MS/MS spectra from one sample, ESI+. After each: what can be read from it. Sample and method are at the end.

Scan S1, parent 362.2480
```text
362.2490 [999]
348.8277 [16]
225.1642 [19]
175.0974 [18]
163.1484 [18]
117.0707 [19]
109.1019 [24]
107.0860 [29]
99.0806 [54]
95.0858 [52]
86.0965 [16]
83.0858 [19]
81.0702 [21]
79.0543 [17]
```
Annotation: Tentative composition C25H32NO+. Retention time: 280 s.
Annotated peaks: m/z 79.0543 C6H7+ | m/z 81.0702 C6H9+ | m/z 83.0858 C6H11+ | m/z 86.0965 C5H12N+ | m/z 95.0858 C7H11+ | m/z 99.0806 C6H11O+ | m/z 107.0860 C8H11+ | m/z 109.1019 C8H13+ | m/z 117.0707 C9H9+ | m/z 163.1484 C12H19+ (loss of C13H13NO) | m/z 225.1642 C17H21+ (loss of C8H11NO) | m/z 362.2490 C25H32NO+ precursor
Possible structures for C25H31NO [M+H]+ (probability): Cc1cc2oc3ccccc3c2cc1N1C(C)C(C)(C)CC12CCCCC2 (4%) | Cc1cc2oc3ccccc3c2cc1N1C(C)C2(CCCCC2)CC1(C)C (3%) | 3-(2-hexyloxan-2-yl)-1-phenylindole, CCCCCCC1(c2cn(-c3ccccc3)c3ccccc23)CCCCO1 (3%) | other (90%)

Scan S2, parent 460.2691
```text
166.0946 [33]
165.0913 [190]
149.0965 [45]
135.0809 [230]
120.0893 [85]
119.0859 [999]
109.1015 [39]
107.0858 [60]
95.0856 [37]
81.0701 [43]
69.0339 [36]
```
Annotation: C26H38NO6+; most likely C26H34O6 as [M+NH4]+. No structure assigned. This scan alone may not settle the call. Retention time: 290 s.
Annotated peaks: m/z 81.0701 C6H9+ | m/z 107.0858 C8H11+ | m/z 119.0859 C9H11+ | m/z 135.0809 C9H11O+ | m/z 149.0965 C10H13O+ | m/z 165.0913 C10H13O2+

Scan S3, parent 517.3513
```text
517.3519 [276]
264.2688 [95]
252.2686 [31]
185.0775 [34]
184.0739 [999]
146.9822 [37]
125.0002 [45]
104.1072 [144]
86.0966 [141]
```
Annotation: Low-mass fragments fit 104.1072 C5H14NO+, 86.0966 C5H12N+. Retention time: 291 s.

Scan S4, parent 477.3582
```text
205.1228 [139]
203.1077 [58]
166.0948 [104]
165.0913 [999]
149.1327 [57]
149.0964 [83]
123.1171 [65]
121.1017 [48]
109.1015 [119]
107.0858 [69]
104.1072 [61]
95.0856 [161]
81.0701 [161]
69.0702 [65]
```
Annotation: C29H49O5+; most likely C29H48O5 as [M+H]+. No structure assigned. Class: Prenol lipids. Retention time: 292 s.
Annotated peaks: m/z 69.0702 C5H9+ | m/z 81.0701 C6H9+ | m/z 95.0856 C7H11+ | m/z 107.0858 C8H11+ | m/z 109.1015 C8H13+ | m/z 121.1017 C9H13+ | m/z 123.1171 C9H15+ | m/z 149.0964 C10H13O+ | m/z 149.1327 C11H17+ | m/z 165.0913 C10H13O2+ | m/z 203.1077 C13H15O2+ | m/z 205.1228 C13H17O2+

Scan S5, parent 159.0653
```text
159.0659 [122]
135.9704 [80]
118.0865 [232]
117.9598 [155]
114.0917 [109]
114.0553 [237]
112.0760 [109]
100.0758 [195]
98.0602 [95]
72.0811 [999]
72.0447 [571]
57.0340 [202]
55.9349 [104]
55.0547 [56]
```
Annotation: C7H11O4+; most likely C7H10O4 as [M+H]+. No structure assigned. Much of the strong signal is not assigned to this ion. Retention time: 292 s.

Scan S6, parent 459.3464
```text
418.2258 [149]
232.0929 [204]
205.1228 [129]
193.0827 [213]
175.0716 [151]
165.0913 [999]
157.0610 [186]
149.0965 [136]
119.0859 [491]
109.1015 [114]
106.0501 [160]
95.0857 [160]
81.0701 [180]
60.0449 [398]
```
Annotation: Tentative composition C29H47O4+. Retention time: 292 s.
Annotated peaks: m/z 81.0701 C6H9+ | m/z 95.0857 C7H11+ | m/z 109.1015 C8H13+ | m/z 119.0859 C9H11+ | m/z 149.0965 C10H13O+ | m/z 165.0913 C10H13O2+ | m/z 205.1228 C13H17O2+

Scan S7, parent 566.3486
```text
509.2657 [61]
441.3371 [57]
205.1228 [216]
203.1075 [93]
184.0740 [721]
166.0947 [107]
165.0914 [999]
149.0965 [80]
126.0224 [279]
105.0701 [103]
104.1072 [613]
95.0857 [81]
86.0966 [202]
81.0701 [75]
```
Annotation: Low-mass fragments fit 149.0965 C10H13O+, 105.0701 C8H9+, 104.1072 C5H14NO+, 95.0857 C7H11+, 86.0966 C5H12N+, 81.0701 C6H9+. Retention time: 310 s.

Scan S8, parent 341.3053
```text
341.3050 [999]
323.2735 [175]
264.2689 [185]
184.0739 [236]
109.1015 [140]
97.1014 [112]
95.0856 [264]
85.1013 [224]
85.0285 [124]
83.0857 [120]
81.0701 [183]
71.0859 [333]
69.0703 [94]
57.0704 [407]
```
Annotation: Low-mass fragments fit 109.1015 C8H13+, 97.1014 C7H13+, 95.0856 C7H11+, 85.1013 C6H13+, 85.0285 C4H5O2+, 83.0857 C6H11+, 81.0701 C6H9+, 71.0859 C5H11+, 69.0703 C5H9+, 57.0704 C4H9+. Retention time: 320 s.

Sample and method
Species: Mus musculus
Mass spectrometer: Q-Exactive
This injection: genotype: Apoe knockout; material: feces
Study: ApoEKO IHC mousegut
Accession: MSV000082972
